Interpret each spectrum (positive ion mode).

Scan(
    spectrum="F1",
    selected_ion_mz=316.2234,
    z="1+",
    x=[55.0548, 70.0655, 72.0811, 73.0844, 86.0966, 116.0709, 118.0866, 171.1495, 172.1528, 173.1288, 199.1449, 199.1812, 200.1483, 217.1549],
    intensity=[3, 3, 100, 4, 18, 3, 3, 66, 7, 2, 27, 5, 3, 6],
    ann=["", "", "C4H10N+", "", "C5H12N+", "", "", "C9H19N2O+", "", "", "C10H19N2O2+", "C11H23N2O+", "", "C10H21N2O3+"]
)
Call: [M+H]+ of C15H29N3O4; probably CC(C)C(N)C(=O)NC(C(=O)NC(C(=O)O)C(C)C)C(C)C or a near isomer. Likely class: Polypeptides. Estimated probability 0.71. RT 1.6 min.
Chance of each structure for C15H29N3O4 [M+H]+: 0.71 CC(C)C(N)C(=O)NC(C(=O)NC(C(=O)O)C(C)C)C(C)C | 0.29 not listed

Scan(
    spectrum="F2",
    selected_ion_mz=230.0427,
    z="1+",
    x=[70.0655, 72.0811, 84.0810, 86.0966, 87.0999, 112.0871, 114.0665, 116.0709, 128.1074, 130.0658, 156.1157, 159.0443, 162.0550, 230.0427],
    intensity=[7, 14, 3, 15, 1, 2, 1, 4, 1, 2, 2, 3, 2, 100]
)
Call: The ion is C10H9NNaO4+. Another ion of the same compound would help confirm this. RT 1.6 min.

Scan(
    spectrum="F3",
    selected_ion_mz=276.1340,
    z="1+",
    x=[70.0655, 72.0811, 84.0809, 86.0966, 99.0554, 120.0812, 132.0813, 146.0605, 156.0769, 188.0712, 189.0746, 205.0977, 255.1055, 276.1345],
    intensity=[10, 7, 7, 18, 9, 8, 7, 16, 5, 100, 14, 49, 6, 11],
    ann=["C4H8N+", "C4H10N+", "C5H10N+", "C5H12N+", "C4H7N2O+", "C8H10N+", "C9H10N+", "C9H8NO+", "C6H10N3O2+", "C11H10NO2+", "", "C11H13N2O2+", "", "C14H18N3O3+ (precursor)"]
)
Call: [M+H]+ of C14H17N3O3; probably Alanyl-tryptophan, CC(N)C(=O)NC(Cc1c[nH]c2ccccc12)C(=O)O or a near isomer. Likely class: Carboxylic acids and derivatives. Estimated probability 0.71. RT 1.7 min.
Chance of each structure for C14H17N3O3 [M+H]+: 0.71 Alanyl-tryptophan, CC(N)C(=O)NC(Cc1c[nH]c2ccccc12)C(=O)O | 0.29 not listed

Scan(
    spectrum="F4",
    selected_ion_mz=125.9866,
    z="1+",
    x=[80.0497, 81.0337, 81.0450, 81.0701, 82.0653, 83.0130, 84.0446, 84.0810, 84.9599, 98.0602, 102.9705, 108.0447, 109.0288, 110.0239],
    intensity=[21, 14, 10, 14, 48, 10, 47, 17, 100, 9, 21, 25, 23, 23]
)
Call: Unassigned. RT 1.7 min.

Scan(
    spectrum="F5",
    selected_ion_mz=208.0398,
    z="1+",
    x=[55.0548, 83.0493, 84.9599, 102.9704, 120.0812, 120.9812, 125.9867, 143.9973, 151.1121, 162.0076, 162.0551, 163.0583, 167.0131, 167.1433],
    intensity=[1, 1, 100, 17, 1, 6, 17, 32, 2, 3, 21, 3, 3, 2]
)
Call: Probably not a sample metabolite as such: calcium adduct ion, CaC7H10N3O2+. Estimated probability 0.67. RT 1.8 min.

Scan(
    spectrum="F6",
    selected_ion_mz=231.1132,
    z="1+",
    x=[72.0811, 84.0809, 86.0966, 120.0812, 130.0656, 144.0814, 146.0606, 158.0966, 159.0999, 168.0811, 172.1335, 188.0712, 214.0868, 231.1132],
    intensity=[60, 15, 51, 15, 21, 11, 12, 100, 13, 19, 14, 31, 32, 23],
    ann=["C4H10N+", "C5H10N+", "", "C8H10N+", "C9H8N+ indolylmethyl (quinolinium)", "C10H10N+", "C9H8NO+", "C11H12N+", "", "C12H10N+", "", "C11H10NO2+", "C13H12NO2+", "C13H15N2O2+ (precursor)"]
)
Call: [M+H]+ of C13H14N2O2, probably Tetrahydroharman-3-carboxylic acid, CC1NC(C(=O)O)Cc2c1[nH]c1ccccc21. Likely class: Harmala alkaloids. Estimated probability 0.89. RT 1.8 min.
Chance of each structure for C13H14N2O2 [M+H]+: 0.89 Tetrahydroharman-3-carboxylic acid, CC1NC(C(=O)O)Cc2c1[nH]c1ccccc21 | 0.11 not listed

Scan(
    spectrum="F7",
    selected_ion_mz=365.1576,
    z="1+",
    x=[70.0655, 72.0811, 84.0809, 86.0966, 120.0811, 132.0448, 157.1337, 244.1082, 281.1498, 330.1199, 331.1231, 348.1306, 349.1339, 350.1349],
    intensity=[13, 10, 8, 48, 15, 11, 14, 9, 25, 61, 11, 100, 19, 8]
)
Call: Precursor loses NH3 to 348.1306, H2O + NH3 to 330.1199. Tentative formulas, best first: C15H21N6O5+, score 0.53. Top candidate: [M+H]+ of C15H20N6O5. If C15H21N6O5+: assigned ions: 348.1306 C15H18N5O5+, 330.1199 C15H16N5O4+, 244.1082 C13H14N3O2+, 157.1337 C8H17N2O+, 132.0448 C8H6NO+, 120.0811 C8H10N+, 86.0966 C5H12N+, 84.0809 C5H10N+, 72.0811 C4H10N+, 70.0655 C4H8N+. RT 1.8 min.

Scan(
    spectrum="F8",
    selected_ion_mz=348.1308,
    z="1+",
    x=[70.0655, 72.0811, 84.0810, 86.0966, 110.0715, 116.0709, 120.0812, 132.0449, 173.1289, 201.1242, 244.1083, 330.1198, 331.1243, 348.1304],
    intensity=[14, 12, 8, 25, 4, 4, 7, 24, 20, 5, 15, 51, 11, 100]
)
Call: Precursor loses H2O to 330.1198. Tentative formulas, best first: C15H18N5O5+, score 0.88. Top candidate: [M+H]+ of C15H17N5O5. If C15H18N5O5+: fragments: 330.1198 C15H16N5O4+, 244.1083 C13H14N3O2+, 132.0449 C8H6NO+, 120.0812 C8H10N+, 116.0709 C5H10NO2+, 110.0715 C5H8N3+, 86.0966 C5H12N+, 84.0810 C5H10N+, 72.0811 C4H10N+, 70.0655 C4H8N+. RT 1.8 min.

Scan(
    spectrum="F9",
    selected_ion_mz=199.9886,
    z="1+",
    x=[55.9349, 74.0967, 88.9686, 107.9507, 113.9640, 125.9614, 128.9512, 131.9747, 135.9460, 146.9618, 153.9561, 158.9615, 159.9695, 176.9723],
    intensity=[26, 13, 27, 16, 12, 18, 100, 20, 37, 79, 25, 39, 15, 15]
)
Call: Likely inorganic or metal-containing ion. Estimated probability 0.80. RT 1.8 min.

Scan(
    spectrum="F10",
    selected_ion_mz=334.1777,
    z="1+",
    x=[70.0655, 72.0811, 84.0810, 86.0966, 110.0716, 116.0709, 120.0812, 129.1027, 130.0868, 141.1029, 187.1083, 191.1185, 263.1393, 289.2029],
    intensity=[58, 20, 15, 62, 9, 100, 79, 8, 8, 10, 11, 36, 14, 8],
    ann=["C4H8N+", "C4H10N+", "C5H10N+", "C5H12N+", "C5H8N3+", "C5H10NO2+", "C8H10N+", "C6H13N2O+", "C6H12NO2+", "C7H13N2O+", "C8H15N2O3+", "C11H15N2O+", "C14H19N2O3+", ""]
)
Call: [M+H]+ of C17H23N3O4; probably Ala-Phe-Pro, CC(N)C(=O)NC(Cc1ccccc1)C(=O)N1CCCC1C(=O)O or a near isomer. Estimated probability 0.73. RT 1.9 min.
Chance of each structure for C17H23N3O4 [M+H]+: 0.73 Ala-Phe-Pro, CC(N)C(=O)NC(Cc1ccccc1)C(=O)N1CCCC1C(=O)O | 0.03 Phe-Ala-Pro, CC(NC(=O)C(N)Cc1ccccc1)C(=O)N1CCCC1C(=O)O | 0.24 not listed

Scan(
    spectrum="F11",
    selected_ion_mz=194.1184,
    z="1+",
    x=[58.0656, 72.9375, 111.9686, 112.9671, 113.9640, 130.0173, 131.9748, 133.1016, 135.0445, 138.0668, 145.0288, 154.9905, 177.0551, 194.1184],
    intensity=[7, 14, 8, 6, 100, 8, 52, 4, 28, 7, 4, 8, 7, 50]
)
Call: Best ion formula, uncertain: C11H16NO2+. Some main peaks are unassigned, so the spectrum may be mixed. RT 1.9 min.

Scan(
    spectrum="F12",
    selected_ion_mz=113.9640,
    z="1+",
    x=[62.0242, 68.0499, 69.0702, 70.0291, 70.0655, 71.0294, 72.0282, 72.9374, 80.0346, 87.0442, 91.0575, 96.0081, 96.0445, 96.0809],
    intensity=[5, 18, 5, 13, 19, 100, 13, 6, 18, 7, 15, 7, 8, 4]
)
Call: No annotation. RT 1.9 min.

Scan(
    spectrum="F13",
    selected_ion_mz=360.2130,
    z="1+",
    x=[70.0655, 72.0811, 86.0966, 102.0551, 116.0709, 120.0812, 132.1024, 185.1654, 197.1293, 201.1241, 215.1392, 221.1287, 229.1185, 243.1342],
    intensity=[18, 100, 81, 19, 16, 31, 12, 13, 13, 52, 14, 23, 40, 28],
    ann=["C4H8N+", "C4H10N+", "C5H12N+", "C4H8NO2+", "C5H10NO2+", "C8H10N+", "C6H14NO2+", "C10H21N2O+", "C10H17N2O2+", "C9H17N2O3+", "C10H19N2O3+", "", "C10H17N2O4+", "C11H19N2O4+"]
)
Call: Likely formula C16H29N3O6 ([M+H]+, ion C16H30N3O6+). Estimated probability 0.98. RT 1.9 min.
Chance of each structure for C16H29N3O6 [M+H]+: 0.07 Val-Glu-Ile, CCC(C)C(NC(=O)C(CCC(=O)O)NC(=O)C(N)C(C)C)C(=O)O | 0.03 Glu-Val-Ile, CCC(C)C(NC(=O)C(NC(=O)C(N)CCC(=O)O)C(C)C)C(=O)O | 0.90 not listed

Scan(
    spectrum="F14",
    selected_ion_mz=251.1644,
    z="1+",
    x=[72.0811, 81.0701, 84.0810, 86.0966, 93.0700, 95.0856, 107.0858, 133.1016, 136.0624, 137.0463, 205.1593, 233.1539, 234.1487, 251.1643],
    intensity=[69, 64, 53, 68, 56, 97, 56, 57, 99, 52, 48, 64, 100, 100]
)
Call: Precursor loses H2O to 233.1539, CH2O2 to 205.1593. Fragments with one fitting formula: 133.1016 C10H13+, 107.0858 C8H11+, 95.0856 C7H11+, 93.0700 C7H9+, 86.0966 C5H12N+, 84.0810 C5H10N+, 81.0701 C6H9+, 72.0811 C4H10N+. Often a marker: 86.0966 (leucine or isoleucine immonium), 84.0810 (lysine or pipecolate immonium); isomers are possible. RT 1.9 min.

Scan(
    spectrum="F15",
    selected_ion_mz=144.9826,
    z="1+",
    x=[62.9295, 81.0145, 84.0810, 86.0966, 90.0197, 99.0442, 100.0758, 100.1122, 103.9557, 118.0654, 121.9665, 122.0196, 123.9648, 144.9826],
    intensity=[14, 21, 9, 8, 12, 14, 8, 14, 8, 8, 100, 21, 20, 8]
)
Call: Likely inorganic or metal-containing ion. This scan alone may not settle the call. Estimated probability 0.78. RT 2.0 min.

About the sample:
Organism: Mus musculus
MS platform: Q-Exactive
This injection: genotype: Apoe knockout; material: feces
Study: ApoEKO IHC mousegut
Accession: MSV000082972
